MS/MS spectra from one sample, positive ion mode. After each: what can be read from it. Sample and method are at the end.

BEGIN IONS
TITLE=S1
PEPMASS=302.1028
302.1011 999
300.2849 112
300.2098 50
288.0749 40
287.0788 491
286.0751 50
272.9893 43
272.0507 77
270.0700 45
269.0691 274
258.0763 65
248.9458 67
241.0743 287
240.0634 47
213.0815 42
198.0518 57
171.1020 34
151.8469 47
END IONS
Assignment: Likely formula C16H15NO5 ([M+H]+, ion C16H16NO5+). Retention 4.4 min.
Annotated peaks: 302.1011 = C16H16NO5+ precursor; 258.0763 = C14H12NO4+; 240.0634 = C14H10NO3+

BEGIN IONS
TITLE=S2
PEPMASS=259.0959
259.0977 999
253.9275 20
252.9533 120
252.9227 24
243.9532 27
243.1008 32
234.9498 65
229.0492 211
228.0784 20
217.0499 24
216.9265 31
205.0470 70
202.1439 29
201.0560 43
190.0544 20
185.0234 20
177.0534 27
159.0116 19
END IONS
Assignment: Ion formula C15H15O4+; adduct and structure open. Retention 4.4 min.

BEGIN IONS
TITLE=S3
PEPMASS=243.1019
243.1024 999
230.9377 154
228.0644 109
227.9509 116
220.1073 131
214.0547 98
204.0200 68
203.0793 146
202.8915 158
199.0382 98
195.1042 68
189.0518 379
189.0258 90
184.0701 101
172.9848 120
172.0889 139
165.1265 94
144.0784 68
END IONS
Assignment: Ion formula C15H15O3+; adduct and structure open. A better scan would help confirm this. Much of the strong signal is not assigned to this ion. Retention 4.5 min.

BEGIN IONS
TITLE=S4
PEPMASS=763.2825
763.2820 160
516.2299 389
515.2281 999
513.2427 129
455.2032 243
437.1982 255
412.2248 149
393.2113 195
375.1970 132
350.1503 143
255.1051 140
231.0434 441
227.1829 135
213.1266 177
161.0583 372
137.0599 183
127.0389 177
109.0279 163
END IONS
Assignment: No confident match or formula. Retention 4.6 min.

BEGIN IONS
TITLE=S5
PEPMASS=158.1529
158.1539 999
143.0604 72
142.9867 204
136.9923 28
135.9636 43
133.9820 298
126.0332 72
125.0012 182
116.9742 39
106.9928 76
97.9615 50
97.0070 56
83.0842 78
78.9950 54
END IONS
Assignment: Tentative composition C9H20NO+. A better scan would help confirm this. Retention 4.6 min.

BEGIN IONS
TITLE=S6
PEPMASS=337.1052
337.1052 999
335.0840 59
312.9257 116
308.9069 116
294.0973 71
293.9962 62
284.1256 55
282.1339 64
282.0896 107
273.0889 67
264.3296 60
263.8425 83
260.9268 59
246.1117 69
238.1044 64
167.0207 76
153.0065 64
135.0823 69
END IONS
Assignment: Ion formula C18H18NaO5+; adduct and structure open. Another ion of the same compound would help confirm this. Retention 4.6 min.

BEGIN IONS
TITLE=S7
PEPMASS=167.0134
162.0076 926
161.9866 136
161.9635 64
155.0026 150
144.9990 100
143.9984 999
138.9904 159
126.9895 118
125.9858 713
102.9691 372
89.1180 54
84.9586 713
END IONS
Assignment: Reads as calcium adduct ion (CaC5H7N2O2+). Retention 4.6 min.

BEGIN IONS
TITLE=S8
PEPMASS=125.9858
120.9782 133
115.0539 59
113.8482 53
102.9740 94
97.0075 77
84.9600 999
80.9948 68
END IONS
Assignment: Reads as calcium adduct ion (CaC3H4NO2+). Retention 4.7 min.

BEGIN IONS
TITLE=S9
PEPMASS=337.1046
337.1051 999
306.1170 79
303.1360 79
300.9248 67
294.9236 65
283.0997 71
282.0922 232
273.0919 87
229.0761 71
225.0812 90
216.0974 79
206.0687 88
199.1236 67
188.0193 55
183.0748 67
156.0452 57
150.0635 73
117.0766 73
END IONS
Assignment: Tentative composition C18H18NaO5+. Another ion of the same compound would help confirm this. Retention 4.7 min.

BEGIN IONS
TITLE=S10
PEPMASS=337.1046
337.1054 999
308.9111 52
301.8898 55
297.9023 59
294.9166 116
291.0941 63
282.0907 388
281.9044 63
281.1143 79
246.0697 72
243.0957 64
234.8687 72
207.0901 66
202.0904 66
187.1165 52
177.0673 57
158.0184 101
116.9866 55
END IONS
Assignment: Tentative composition C18H18NaO5+. Retention 4.7 min.

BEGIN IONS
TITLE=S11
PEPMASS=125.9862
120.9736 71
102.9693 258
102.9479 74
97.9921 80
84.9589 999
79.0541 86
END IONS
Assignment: Reads as calcium adduct ion (CaC3H4NO2+). A better scan would help confirm this. Retention 4.7 min.

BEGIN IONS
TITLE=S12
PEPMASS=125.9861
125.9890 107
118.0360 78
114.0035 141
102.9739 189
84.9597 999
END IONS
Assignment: Reads as calcium adduct ion (CaC3H4NO2+). A better scan would help confirm this. Retention 4.8 min.

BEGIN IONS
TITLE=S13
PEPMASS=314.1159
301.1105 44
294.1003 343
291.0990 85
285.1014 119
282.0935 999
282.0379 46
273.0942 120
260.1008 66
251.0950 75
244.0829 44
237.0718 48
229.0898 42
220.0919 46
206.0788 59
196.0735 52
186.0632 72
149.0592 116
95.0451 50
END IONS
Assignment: Tentative composition C15H21ClNO4+. A better scan would help confirm this. Much of the strong signal is not assigned to this ion. Retention 4.8 min.

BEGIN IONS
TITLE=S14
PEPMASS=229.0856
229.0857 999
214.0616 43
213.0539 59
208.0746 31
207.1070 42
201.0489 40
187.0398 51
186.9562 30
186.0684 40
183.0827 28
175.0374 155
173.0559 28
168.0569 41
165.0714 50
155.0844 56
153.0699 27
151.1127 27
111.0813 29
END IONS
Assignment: Ion formula C14H13O3+; adduct and structure open. Retention 4.9 min.

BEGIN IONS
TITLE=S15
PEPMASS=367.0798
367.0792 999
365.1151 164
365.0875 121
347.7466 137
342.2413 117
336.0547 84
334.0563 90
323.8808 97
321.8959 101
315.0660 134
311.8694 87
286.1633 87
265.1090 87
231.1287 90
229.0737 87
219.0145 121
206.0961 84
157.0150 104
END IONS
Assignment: Tentative composition C18H16NaO7+. A better scan would help confirm this. Retention 4.9 min.

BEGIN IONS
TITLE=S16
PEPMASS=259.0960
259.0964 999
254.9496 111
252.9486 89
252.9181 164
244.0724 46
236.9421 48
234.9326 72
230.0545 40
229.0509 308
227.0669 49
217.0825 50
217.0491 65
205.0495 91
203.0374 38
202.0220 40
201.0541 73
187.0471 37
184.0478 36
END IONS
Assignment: Tentative composition C15H15O4+. Retention 4.9 min.

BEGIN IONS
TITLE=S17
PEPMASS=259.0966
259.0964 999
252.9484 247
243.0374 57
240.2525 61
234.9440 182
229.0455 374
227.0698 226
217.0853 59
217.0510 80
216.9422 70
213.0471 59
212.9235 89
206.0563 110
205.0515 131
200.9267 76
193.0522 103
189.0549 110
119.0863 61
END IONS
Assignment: Tentative composition C15H15O4+. Retention 5.0 min.

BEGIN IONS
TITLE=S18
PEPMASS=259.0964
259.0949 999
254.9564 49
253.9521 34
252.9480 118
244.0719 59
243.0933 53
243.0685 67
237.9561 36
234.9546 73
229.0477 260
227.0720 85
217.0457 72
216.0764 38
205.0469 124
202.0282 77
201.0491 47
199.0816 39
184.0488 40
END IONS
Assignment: Ion formula C15H15O4+; adduct and structure open. Retention 5.0 min.

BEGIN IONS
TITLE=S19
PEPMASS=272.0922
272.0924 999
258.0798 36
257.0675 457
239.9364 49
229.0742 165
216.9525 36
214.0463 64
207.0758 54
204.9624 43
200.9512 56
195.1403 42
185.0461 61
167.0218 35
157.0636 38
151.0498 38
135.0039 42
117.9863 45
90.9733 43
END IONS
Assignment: Ion formula C15H14NO4+; adduct and structure open. A better scan would help confirm this. Retention 5.0 min.
Annotated peaks: 272.0924 = C15H14NO4+ precursor; 157.0636 = C11H9O+

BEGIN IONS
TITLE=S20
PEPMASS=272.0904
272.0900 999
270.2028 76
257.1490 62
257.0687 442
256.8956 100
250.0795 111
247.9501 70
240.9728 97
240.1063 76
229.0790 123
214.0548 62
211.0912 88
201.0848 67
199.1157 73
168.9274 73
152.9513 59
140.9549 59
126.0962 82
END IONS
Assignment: Ion formula C15H14NO4+; adduct and structure open. A better scan would help confirm this. Retention 5.1 min.

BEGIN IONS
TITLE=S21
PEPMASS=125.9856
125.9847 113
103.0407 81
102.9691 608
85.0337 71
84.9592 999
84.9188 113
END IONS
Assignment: Reads as calcium adduct ion (CaC3H4NO2+). A better scan would help confirm this. Retention 5.1 min.

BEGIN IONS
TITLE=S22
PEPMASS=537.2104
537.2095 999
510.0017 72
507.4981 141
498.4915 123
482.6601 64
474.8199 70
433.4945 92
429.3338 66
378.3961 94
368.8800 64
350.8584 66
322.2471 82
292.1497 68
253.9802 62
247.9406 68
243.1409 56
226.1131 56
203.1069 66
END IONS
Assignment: Tentative composition C30H33O9+. A better scan would help confirm this. Retention 5.2 min.

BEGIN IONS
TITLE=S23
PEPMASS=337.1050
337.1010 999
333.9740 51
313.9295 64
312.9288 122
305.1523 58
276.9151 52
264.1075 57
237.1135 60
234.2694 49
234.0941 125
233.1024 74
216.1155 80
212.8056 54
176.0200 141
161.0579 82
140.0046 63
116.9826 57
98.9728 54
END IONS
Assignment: Tentative composition C18H18NaO5+. Another ion of the same compound would help confirm this. Retention 5.2 min.

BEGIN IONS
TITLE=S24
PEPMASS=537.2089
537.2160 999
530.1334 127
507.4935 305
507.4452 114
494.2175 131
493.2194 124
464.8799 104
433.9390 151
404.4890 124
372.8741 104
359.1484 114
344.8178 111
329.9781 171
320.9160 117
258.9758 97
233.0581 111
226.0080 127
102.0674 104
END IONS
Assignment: Tentative composition C30H33O9+. A better scan would help confirm this. Much of the strong signal is not assigned to this ion. Retention 5.2 min.

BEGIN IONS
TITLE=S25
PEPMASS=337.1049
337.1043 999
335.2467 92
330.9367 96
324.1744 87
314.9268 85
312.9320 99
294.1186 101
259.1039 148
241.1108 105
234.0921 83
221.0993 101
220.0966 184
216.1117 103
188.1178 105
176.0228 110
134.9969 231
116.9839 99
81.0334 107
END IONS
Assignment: Tentative composition C18H18NaO5+. Another ion of the same compound would help confirm this. Retention 5.2 min.

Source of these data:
Species: Citrus sinensis
Instrument: maXis 4G
Study design: Ethanol extracts of sweet orange (Citrus sinensis) trees from Florida orchards were profiled by LC-MS to study citrus greening (HLB). Trees classed as survivors, sick or non-survivors were sampled across groves, rootstocks and scions, in leaf, budwood and root tissue over two years.
Preparation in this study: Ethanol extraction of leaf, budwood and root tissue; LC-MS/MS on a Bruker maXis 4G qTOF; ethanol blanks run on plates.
Extract: ethanol
Project: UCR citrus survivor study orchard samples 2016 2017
